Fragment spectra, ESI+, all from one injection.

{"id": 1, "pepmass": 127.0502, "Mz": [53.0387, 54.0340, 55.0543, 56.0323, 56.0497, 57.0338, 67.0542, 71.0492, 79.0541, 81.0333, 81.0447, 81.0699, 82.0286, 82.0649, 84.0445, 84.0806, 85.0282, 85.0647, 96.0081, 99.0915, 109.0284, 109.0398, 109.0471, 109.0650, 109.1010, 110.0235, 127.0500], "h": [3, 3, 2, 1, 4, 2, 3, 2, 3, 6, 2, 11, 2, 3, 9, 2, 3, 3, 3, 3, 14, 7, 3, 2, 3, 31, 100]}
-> [M+H]+ of C5H6N2O2, probably Thymine, Cc1cnc(O)nc1O. Class: Diazines. tR 1.4 min.
Peak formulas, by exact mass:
  53.0387: C4H5+
  54.0340: C3H4N+
  55.0543: C4H7+
  56.0497: C3H6N+
  57.0338: C3H5O+
  71.0492: C4H7O+
  81.0447: C4H5N2+
  82.0286: C4H4NO+
  84.0445: C4H6NO+
  85.0282: C4H5O2+
  96.0081: C4H2NO2+
  109.0398: C5H5N2O+
  110.0235: C5H4NO2+
  127.0500: C5H7N2O2+ precursor
Candidates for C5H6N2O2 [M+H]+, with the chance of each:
  Thymine, Cc1cnc(O)nc1O 0.86
  not listed 0.14

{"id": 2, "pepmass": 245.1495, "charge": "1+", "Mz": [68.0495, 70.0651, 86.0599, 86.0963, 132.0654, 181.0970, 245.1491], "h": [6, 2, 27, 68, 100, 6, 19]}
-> Likely CC(C)CC(N)C(=O)N1CC(O)CC1C(=O)O or a close isomer (C11H20N2O4, [M+H]+). Class: Carboxylic acids and derivatives. tR 1.4 min.
Peak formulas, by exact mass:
  68.0495: C4H6N+
  86.0599: C4H8NO+
  86.0963: C5H12N+
  132.0654: C5H10NO3+
  181.0970: C9H13N2O2+
  245.1491: C11H21N2O4+ precursor
Candidates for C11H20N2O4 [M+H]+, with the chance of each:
  CC(C)CC(N)C(=O)N1CC(O)CC1C(=O)O 0.70
  isoleucyl-hydroxyproline, CCC(C)C(N)C(=O)N1CC(O)CC1C(=O)O 0.13
  not listed 0.17

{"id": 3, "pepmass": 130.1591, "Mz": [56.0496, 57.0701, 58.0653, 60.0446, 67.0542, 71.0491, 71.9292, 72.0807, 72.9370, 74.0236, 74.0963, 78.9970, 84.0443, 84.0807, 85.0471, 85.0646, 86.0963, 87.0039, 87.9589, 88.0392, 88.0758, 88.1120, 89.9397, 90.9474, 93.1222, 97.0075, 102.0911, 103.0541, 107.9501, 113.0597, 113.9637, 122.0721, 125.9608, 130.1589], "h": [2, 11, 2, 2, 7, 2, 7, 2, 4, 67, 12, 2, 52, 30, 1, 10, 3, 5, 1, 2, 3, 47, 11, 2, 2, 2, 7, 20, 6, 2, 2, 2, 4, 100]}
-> Ion formula probably C8H20N+. tR 1.4 min.

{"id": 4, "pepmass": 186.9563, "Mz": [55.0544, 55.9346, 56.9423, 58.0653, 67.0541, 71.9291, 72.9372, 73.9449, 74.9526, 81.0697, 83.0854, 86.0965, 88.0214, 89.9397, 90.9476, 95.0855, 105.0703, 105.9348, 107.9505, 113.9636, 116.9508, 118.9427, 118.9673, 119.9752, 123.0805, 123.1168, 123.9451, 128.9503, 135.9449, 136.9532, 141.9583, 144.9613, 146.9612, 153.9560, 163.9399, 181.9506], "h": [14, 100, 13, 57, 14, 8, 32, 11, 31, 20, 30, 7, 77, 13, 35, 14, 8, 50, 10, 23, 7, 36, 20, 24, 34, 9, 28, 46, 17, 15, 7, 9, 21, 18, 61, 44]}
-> Reads as inorganic or metal-containing ion. tR 1.4 min.

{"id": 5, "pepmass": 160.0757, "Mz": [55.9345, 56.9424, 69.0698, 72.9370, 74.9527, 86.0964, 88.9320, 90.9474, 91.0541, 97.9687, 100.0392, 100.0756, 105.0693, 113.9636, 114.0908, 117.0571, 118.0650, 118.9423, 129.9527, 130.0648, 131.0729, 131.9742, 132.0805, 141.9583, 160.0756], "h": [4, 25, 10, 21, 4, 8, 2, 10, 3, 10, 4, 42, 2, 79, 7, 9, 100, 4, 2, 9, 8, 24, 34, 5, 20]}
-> [M+H]+ of C10H9NO, probably Indole-3-acetaldehyde, O=CCc1c[nH]c2ccccc12. tR 1.4 min.

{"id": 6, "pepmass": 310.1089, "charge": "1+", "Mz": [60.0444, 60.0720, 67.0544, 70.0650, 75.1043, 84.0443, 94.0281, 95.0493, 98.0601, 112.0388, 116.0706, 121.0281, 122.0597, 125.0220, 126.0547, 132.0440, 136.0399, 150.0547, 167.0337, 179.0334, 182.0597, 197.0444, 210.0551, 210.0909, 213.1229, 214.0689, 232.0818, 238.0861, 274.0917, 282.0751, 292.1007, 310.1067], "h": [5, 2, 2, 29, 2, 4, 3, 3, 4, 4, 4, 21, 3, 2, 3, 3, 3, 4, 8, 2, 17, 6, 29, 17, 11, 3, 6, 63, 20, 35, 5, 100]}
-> Ion formula probably C18H16NO4+. This scan alone may not settle the call. tR 1.4 min.
Peak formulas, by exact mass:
  60.0444: C2H6NO+
  70.0650: C4H8N+
  84.0443: C4H6NO+
  94.0281: C5H4NO+
  95.0493: C6H7O+
  98.0601: C5H8NO+
  112.0388: C5H6NO2+
  121.0281: C7H5O2+
  122.0597: C7H8NO+
  126.0547: C6H8NO2+
  132.0440: C8H6NO+
  136.0399: C7H6NO2+
  150.0547: C8H8NO2+
  167.0337: C8H7O4+
  182.0597: C12H8NO+
  210.0551: C13H8NO2+
  210.0909: C14H12NO+
  238.0861: C15H12NO2+
  282.0751: C16H12NO4+
  310.1067: C18H16NO4+ precursor

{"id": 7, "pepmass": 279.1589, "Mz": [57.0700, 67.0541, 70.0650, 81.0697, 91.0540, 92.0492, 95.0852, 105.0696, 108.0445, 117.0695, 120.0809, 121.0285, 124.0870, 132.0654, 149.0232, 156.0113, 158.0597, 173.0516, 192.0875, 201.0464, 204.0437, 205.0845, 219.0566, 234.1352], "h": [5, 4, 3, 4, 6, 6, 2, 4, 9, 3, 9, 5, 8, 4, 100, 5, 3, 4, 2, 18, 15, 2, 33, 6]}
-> Likely Dibutyl phthalate, CCCCOC(=O)c1ccccc1C(=O)OCCCC or a close isomer (C16H22O4, [M+H]+). Class: Benzene and substituted derivatives. tR 1.4 min.
Peak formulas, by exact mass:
  57.0700: C4H9+
  91.0540: C7H7+
  105.0696: C8H9+
  121.0285: C7H5O2+
  149.0232: C8H5O3+
Candidates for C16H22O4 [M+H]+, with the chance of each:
  Dibutyl phthalate, CCCCOC(=O)c1ccccc1C(=O)OCCCC 0.74
  Diisobutyl phthalate, CC(C)COC(=O)c1ccccc1C(=O)OCC(C)C 0.06
  not listed 0.20

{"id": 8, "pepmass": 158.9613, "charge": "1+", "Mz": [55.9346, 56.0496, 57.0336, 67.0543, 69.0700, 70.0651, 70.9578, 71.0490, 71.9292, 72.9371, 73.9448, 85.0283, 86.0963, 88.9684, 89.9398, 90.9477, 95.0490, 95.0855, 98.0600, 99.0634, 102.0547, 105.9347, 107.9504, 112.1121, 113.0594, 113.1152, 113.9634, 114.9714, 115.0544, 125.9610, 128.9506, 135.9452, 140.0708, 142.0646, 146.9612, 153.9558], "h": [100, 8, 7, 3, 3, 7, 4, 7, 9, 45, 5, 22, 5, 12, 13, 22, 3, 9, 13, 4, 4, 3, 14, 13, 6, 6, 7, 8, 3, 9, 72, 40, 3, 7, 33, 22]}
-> Reads as inorganic or metal-containing ion. tR 1.4 min.

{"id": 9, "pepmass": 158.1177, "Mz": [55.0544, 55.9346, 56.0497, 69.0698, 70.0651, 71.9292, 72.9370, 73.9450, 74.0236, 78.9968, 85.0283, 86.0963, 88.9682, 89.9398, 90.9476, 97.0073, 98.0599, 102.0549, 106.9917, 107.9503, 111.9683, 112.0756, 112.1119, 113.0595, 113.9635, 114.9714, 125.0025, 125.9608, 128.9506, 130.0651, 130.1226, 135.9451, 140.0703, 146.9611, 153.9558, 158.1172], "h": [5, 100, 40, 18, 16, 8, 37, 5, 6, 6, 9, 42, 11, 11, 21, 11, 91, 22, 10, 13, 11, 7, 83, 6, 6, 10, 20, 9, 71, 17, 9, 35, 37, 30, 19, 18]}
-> Composition C8H16NO2+; not identified further. This scan alone may not settle the call. Some main peaks are unassigned, so the spectrum may be mixed. tR 1.4 min.

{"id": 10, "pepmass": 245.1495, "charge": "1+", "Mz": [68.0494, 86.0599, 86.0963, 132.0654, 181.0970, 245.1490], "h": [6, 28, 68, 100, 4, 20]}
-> Likely CC(C)CC(N)C(=O)N1CC(O)CC1C(=O)O or a close isomer (C11H20N2O4, [M+H]+). Class: Carboxylic acids and derivatives. tR 1.4 min.
Peak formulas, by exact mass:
  68.0494: C4H6N+
  86.0599: C4H8NO+
  86.0963: C5H12N+
  132.0654: C5H10NO3+
  181.0970: C9H13N2O2+
  245.1490: C11H21N2O4+ precursor
Candidates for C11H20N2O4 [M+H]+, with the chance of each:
  CC(C)CC(N)C(=O)N1CC(O)CC1C(=O)O 0.70
  isoleucyl-hydroxyproline, CCC(C)C(N)C(=O)N1CC(O)CC1C(=O)O 0.13
  not listed 0.17

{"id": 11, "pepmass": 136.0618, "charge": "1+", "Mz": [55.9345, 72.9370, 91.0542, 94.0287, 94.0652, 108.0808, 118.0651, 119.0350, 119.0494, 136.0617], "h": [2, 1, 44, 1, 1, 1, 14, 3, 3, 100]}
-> Composition C5H6N5+; not identified further. tR 1.4 min.

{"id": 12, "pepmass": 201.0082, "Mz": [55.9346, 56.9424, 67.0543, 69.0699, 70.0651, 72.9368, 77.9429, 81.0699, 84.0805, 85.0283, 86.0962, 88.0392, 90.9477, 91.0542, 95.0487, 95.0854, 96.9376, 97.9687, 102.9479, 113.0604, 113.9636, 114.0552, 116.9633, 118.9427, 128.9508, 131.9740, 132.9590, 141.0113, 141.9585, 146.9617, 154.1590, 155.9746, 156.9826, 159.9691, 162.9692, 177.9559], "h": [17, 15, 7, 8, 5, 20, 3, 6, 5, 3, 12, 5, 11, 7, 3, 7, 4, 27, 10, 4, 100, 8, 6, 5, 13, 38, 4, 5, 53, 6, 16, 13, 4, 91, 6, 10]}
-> Reads as inorganic or metal-containing ion. tR 1.4 min.

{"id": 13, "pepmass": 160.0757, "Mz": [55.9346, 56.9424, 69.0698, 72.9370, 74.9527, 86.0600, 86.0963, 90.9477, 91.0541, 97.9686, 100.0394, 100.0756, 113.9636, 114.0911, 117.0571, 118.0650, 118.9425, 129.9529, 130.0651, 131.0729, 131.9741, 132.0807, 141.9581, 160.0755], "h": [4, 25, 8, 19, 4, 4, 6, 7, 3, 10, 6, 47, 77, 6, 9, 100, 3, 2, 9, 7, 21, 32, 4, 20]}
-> [M+H]+ of C10H9NO, probably Indole-3-acetaldehyde, O=CCc1c[nH]c2ccccc12. tR 1.4 min.

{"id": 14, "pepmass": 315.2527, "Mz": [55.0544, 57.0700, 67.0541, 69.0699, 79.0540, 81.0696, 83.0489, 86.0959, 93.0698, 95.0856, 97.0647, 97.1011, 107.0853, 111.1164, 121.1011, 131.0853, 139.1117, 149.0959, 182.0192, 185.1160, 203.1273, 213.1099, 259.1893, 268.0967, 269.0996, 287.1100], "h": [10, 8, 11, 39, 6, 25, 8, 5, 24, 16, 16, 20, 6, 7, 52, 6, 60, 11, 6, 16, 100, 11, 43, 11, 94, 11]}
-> Likely Dibutyl sebacate, CCCCOC(=O)CCCCCCCCC(=O)OCCCC or a close isomer (C18H34O4, [M+H]+). Class: Fatty Acyls. tR 1.5 min.
Peak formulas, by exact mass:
  55.0544: C4H7+
  57.0700: C4H9+
  67.0541: C5H7+
  69.0699: C5H9+
  79.0540: C6H7+
  81.0696: C6H9+
  83.0489: C5H7O+
  93.0698: C7H9+
  95.0856: C7H11+
  97.0647: C6H9O+
  97.1011: C7H13+
  107.0853: C8H11+
  111.1164: C8H15+
  121.1011: C9H13+
  131.0853: C10H11+
  139.1117: C9H15O+
  149.0959: C10H13O+
  203.1273: C10H19O4+
  259.1893: C14H27O4+
Candidates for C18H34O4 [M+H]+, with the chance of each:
  Dibutyl sebacate, CCCCOC(=O)CCCCCCCCC(=O)OCCCC 0.50
  1-O-butyl 10-O-(2-methylpropyl) decanedioate, CCCCOC(=O)CCCCCCCCC(=O)OCC(C)C 0.06
  not listed 0.44

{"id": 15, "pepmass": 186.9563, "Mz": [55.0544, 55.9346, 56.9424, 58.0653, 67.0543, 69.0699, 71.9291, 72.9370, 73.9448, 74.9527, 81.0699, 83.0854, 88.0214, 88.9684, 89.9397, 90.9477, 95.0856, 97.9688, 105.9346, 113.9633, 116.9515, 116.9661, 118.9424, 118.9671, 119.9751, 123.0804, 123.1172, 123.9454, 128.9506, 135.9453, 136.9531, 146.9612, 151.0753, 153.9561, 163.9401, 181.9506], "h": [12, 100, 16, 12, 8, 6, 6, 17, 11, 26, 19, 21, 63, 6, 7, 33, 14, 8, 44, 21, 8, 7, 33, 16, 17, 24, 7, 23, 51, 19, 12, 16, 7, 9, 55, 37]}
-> Reads as inorganic or metal-containing ion. tR 1.5 min.

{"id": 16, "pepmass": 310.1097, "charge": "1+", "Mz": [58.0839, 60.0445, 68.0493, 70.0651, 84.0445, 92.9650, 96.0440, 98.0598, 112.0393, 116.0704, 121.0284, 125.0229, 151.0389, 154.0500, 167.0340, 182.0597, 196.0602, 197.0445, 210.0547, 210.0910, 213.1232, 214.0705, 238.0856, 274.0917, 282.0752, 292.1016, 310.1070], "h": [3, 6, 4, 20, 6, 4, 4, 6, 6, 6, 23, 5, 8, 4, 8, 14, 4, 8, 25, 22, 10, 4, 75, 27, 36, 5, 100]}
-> C18H16NO4+; most likely C18H15NO4 as [M+H]+. No structure assigned. tR 1.5 min.
Peak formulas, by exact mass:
  60.0445: C2H6NO+
  68.0493: C4H6N+
  70.0651: C4H8N+
  84.0445: C4H6NO+
  96.0440: C5H6NO+
  98.0598: C5H8NO+
  112.0393: C5H6NO2+
  121.0284: C7H5O2+
  125.0229: C6H5O3+
  151.0389: C8H7O3+
  154.0500: C7H8NO3+
  167.0340: C8H7O4+
  182.0597: C12H8NO+
  196.0602: C9H10NO4+
  210.0547: C13H8NO2+
  210.0910: C14H12NO+
  238.0856: C15H12NO2+
  282.0752: C16H12NO4+
  310.1070: C18H16NO4+ precursor

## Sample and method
Sample origin: Mus musculus
MS platform: Q Exactive
Study: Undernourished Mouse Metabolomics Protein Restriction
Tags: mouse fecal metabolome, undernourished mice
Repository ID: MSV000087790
